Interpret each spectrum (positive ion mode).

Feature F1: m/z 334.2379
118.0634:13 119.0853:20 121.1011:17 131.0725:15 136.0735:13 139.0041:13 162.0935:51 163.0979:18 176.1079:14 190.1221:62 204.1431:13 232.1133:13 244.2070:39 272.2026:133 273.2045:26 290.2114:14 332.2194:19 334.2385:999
Ion formula probably C20H32NO3+. RT 4.3 min.

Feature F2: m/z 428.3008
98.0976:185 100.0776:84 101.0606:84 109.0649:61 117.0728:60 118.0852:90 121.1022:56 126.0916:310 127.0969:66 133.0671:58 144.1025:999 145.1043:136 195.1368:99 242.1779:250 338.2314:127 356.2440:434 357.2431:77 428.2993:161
The ion is C23H42NO6+. A better scan would help confirm this. RT 4.3 min.
Peak formulas, by exact mass: 428.2993 precursor | 357.2431 C23H33O3+ (H9NO3 lost) | 356.2440 C19H34NO5+ (C4H8O lost) | 144.1025 C7H14NO2+ | 126.0916 C7H12NO+ | 121.1022 C9H13+ | 109.0649 C7H9O+ | 101.0606 C5H9O2+ | 98.0976 C6H12N+

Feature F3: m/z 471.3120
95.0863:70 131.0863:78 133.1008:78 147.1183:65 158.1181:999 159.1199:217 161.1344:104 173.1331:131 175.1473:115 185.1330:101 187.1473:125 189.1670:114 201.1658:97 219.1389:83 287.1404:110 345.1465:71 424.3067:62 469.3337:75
Ion formula probably C29H43O5+. This spectrum alone may not be enough to confirm it. Much of the strong signal is not assigned to this ion. RT 4.4 min.

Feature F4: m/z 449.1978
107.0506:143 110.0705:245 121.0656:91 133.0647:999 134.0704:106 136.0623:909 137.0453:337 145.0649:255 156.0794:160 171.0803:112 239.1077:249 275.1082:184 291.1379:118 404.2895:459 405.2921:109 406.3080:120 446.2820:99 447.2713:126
Likely formula C27H28O6 ([M+H]+, ion C27H29O6+). A better scan would help confirm this. RT 4.4 min.
Peak formulas, by exact mass: 291.1379 C20H19O2+ | 275.1082 C19H15O2+ | 239.1077 C16H15O2+ | 171.0803 C12H11O+ | 145.0649 C10H9O+ | 137.0453 C4H9O5+ | 133.0647 C9H9O+ | 121.0656 C8H9O+

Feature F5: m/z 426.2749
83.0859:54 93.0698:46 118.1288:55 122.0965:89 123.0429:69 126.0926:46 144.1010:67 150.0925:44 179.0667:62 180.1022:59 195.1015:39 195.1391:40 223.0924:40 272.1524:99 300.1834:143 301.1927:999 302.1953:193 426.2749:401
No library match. Formula: undetermined. By mass alone: 122.0965 C8H12N+, 83.0859 C6H11+. RT 4.4 min.

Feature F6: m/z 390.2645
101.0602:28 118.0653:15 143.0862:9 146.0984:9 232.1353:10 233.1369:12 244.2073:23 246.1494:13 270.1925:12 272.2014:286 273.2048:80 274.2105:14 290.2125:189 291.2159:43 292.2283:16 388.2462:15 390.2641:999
Likely formula C23H35NO4 ([M+H]+, ion C23H36NO4+). RT 4.5 min.
Peak formulas, by exact mass: 390.2641 precursor | 292.2283 C18H30NO2+ (C5H6O2 lost) | 290.2125 C18H28NO2+ | 272.2014 C18H26NO+ | 246.1494 C15H20NO2+ | 244.2073 C17H26N+ | 118.0653 C8H8N+ | 101.0602 C5H9O2+

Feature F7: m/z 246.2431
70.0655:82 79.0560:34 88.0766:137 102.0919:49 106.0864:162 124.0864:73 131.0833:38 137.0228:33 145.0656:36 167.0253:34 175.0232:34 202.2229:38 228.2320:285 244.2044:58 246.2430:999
The ion is C14H32NO2+. A better scan would help confirm this. RT 4.6 min.
Peak formulas, by exact mass: 246.2430 precursor | 228.2320 C14H30NO+ (H2O lost)

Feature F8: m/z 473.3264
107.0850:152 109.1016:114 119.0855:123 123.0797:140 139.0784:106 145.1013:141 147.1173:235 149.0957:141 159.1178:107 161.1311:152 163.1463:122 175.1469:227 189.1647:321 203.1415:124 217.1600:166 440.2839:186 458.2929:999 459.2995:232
Ion formula probably C29H45O5+. A better scan would help confirm this. RT 4.7 min.

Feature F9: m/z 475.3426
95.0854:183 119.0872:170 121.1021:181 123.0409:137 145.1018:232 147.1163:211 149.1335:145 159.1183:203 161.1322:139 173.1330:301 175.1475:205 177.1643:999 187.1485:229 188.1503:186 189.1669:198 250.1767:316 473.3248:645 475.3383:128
Likely formula C29H46O5 ([M+H]+, ion C29H47O5+). RT 5.0 min.
Peak formulas, by exact mass: 475.3383 precursor | 187.1485 C14H19+ | 177.1643 C13H21+ | 175.1475 C13H19+ | 173.1330 C13H17+ | 161.1322 C12H17+ | 149.1335 C11H17+ | 147.1163 C11H15+ | 145.1018 C11H13+ | 121.1021 C9H13+ | 95.0854 C7H11+

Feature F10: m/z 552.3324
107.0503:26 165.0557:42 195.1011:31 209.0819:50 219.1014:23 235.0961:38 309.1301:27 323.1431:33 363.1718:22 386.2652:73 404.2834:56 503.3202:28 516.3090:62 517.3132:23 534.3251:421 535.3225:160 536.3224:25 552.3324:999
Ion formula probably C33H46NO6+. A better scan would help confirm this. RT 5.1 min.

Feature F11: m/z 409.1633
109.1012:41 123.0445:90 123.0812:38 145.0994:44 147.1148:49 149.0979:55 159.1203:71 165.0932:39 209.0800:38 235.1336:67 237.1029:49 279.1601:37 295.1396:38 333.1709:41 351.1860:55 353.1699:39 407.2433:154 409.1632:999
Ion formula probably C22H26NaO6+. A better scan would help confirm this. RT 5.3 min.

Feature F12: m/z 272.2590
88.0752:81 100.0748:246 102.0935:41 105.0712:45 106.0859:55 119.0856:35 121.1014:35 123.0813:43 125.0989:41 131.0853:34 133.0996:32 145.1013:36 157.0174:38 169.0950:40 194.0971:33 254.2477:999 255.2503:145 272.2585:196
The ion is C16H34NO2+. A better scan would help confirm this. RT 5.4 min.
Peak formulas, by exact mass: 272.2585 precursor | 254.2477 C16H32NO+ (H2O lost) | 123.0813 C8H11O+ | 106.0859 C4H12NO2+ | 88.0752 C4H10NO+

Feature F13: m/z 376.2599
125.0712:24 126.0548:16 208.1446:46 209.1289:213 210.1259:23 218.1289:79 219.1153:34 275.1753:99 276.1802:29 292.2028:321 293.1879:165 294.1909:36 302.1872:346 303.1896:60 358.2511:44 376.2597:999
[M+H]+ of C21H33N3O3, probably CC(C)(C)C(=O)Nc1cc(NC(=O)C(C)(C)C)cc(NC(=O)C(C)(C)C)c1. Likely class: Benzene and substituted derivatives. RT 5.5 min.
Structure candidates for C21H33N3O3 [M+H]+, most likely first: 0.70 CC(C)(C)C(=O)Nc1cc(NC(=O)C(C)(C)C)cc(NC(=O)C(C)(C)C)c1 | 0.30 something else
Peak formulas, by exact mass: 376.2597 precursor | 358.2511 C21H32N3O2+ (H2O lost) | 302.1872 C17H24N3O2+ (C4H10O lost) | 292.2028 C16H26N3O2+ (C5H8O lost) | 275.1753 C16H23N2O2+ | 218.1289 C12H16N3O+ | 209.1289 C11H17N2O2+ | 208.1446 C11H18N3O+ | 126.0548 C6H8NO2+ | 125.0712 C6H9N2O+

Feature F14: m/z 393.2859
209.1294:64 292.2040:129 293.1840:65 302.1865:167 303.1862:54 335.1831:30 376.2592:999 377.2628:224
[M+NH4]+ of C21H33N3O3; best candidate, uncertain: CC(C)(C)C(=O)Nc1cc(NC(=O)C(C)(C)C)cc(NC(=O)C(C)(C)C)c1. Likely class: Benzene and substituted derivatives. RT 5.5 min.
Structure candidates for C21H33N3O3 [M+NH4]+, most likely first: 0.66 CC(C)(C)C(=O)Nc1cc(NC(=O)C(C)(C)C)cc(NC(=O)C(C)(C)C)c1 | 0.05 N-[3,5-bis(2-methylbutanoylamino)phenyl]-2-methylbutanamide, CCC(C)C(=O)Nc1cc(NC(=O)C(C)CC)cc(NC(=O)C(C)CC)c1 | 0.29 something else
Peak formulas, by exact mass: 376.2592 C21H34N3O3+ (NH3 lost) | 292.2040 C18H28O3+• | 209.1294 C11H17N2O2+

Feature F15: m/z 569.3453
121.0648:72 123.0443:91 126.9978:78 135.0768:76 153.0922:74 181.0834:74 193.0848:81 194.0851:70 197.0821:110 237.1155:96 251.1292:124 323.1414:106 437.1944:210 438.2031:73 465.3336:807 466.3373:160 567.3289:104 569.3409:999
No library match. Formula: undetermined. By mass alone: 121.0648 C8H9O+. RT 5.7 min.

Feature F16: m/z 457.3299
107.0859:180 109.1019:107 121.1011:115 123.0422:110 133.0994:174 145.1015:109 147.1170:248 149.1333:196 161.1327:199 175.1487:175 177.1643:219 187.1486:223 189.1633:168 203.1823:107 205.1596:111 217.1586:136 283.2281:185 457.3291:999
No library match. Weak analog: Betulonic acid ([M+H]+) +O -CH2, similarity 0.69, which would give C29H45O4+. Formula candidates: C27H46NaO4+ (82% of fragment height). By mass alone: 161.1327 C12H17+, 149.1333 C11H17+, 147.1170 C11H15+, 145.1015 C11H13+, 121.1011 C9H13+, 109.1019 C8H13+, 107.0859 C8H11+. RT 5.8 min.

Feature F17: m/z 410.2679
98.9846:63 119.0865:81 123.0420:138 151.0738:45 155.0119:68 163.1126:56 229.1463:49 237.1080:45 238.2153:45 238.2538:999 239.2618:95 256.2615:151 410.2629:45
Probably LPE O-14:1, C19H40NO6P, as [M+H]+. RT 5.9 min.
Peak formulas, by exact mass: 410.2629 precursor | 238.2538 C16H32N+ | 163.1126 C11H15O+ | 119.0865 C9H11+ | 98.9846 H4O4P+

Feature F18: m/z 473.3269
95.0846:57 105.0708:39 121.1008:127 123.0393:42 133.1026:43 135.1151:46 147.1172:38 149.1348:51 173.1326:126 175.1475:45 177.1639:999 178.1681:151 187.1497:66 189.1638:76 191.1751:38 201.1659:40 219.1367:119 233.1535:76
Ion formula probably C29H45O5+. RT 6.1 min.
Peak formulas, by exact mass: 233.1535 C15H21O2+ | 189.1638 C14H21+ | 177.1639 C13H21+ | 173.1326 C13H17+ | 121.1008 C9H13+

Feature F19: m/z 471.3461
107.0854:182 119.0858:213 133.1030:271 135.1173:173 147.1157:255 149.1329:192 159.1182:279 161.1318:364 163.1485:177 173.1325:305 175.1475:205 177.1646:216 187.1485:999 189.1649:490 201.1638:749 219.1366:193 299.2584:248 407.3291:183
Ion formula probably C30H47O4+. A better scan would help confirm this. RT 6.3 min.
Peak formulas, by exact mass: 299.2584 C18H35O3+ | 201.1638 C15H21+ | 189.1649 C14H21+ | 187.1485 C14H19+ | 177.1646 C13H21+ | 175.1475 C13H19+ | 173.1325 C13H17+ | 163.1485 C12H19+ | 149.1329 C11H17+ | 135.1173 C10H15+ | 119.0858 C9H11+ | 107.0854 C8H11+

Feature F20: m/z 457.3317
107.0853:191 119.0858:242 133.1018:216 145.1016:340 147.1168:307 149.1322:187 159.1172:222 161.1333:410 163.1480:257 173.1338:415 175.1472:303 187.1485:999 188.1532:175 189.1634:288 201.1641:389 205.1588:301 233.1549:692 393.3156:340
Likely formula C29H44O4 ([M+H]+, ion C29H45O4+). RT 6.4 min.
Structure candidates for C29H44O4 [M+H]+, most likely first: 0.19 30-Norhederagenin, C=C1CCC2(C(=O)O)CCC3(C)C(=CCC4C5(C)CCC(O)C(C)(CO)C5CCC43C)C2C1 | 0.04 CC1CCCC2(C(=O)O)CCC3(C)C(=CCC4C5(C)CC(O)C(=O)C(C)(C)C5CCC43C)C12 | 0.77 something else
Peak formulas, by exact mass: 393.3156 C28H41O+ (CH2O2 + H2O lost) | 233.1549 C15H21O2+ | 205.1588 C14H21O+ | 201.1641 C15H21+ | 189.1634 C14H21+ | 187.1485 C14H19+ | 173.1338 C13H17+ | 163.1480 C12H19+ | 161.1333 C12H17+ | 159.1172 C12H15+ | 149.1322 C11H17+ | 147.1168 C11H15+ | 145.1016 C11H13+ | 133.1018 C10H13+ | 119.0858 C9H11+ | 107.0853 C8H11+

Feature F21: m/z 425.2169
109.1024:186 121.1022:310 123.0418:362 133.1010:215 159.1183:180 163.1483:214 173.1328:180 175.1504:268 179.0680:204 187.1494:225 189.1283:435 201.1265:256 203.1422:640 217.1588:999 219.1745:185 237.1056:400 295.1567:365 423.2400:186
Ion formula probably C22H33O8+. RT 6.4 min.

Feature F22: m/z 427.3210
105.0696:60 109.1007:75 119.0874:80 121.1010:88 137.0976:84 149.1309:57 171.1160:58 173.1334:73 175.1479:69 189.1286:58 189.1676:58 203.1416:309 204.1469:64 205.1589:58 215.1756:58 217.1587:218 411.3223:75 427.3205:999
Ion formula probably C28H43O3+. A better scan would help confirm this. RT 6.4 min.

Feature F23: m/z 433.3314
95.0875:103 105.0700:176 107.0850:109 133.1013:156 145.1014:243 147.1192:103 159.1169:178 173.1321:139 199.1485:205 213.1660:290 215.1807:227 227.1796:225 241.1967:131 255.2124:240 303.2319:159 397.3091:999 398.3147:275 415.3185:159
The ion is C27H45O4+. RT 6.6 min.

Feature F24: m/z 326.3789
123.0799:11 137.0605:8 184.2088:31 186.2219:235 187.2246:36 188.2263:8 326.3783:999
Tentatively Didecyl-dimethylammonium, CCCCCCCCCC[N+](C)(C)CCCCCCCCCC or a related isomer (C22H48N, [M]+). Likely class: Organonitrogen compounds. A better scan would help confirm this. RT 7.4 min.
Structure candidates for C22H48N [M]+, most likely first: 0.53 Didecyl-dimethylammonium, CCCCCCCCCC[N+](C)(C)CCCCCCCCCC | 0.47 something else
Peak formulas, by exact mass: 326.3783 precursor | 186.2219 C12H28N+

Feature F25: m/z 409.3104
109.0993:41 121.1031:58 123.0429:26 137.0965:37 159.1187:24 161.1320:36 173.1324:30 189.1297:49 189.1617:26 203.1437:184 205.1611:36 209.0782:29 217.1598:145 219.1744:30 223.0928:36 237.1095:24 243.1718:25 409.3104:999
Ion formula probably C28H41O2+. RT 7.7 min.
Structure candidates for C28H40O2 [M+H]+, most likely first: 0.21 CC1CC(=O)CC2(C)C1CCC1(C)C2CC=C2C3=C(CCC(C)(C)C3=O)CCC21C | 0.06 ganodesterone, CC(C)C(C)C=CC(C)C1CCC2C3=CC(=O)C4=CC(=O)CCC4(C)C3CCC21C | 0.04 C=C(C)c1cc(Cc2cc(C(C)(C)C)cc(C(C)(C)C)c2O)c(O)c(C(C)(C)C)c1 | 0.69 something else
Peak formulas, by exact mass: 409.3104 precursor | 219.1744 C15H23O+ | 217.1598 C15H21O+ | 203.1437 C14H19O+ | 173.1324 C13H17+ | 161.1320 C12H17+ | 137.0965 C9H13O+

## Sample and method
Organism: Rhinoceros unicornis
Instrument: maXis
Study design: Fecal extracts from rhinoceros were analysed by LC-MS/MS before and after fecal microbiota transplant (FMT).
Extract: methanol
Method: maXis C18 UHPLC positive
Material: feces
Dataset: SD Zoo - Rhino FMT - Maxis
MassIVE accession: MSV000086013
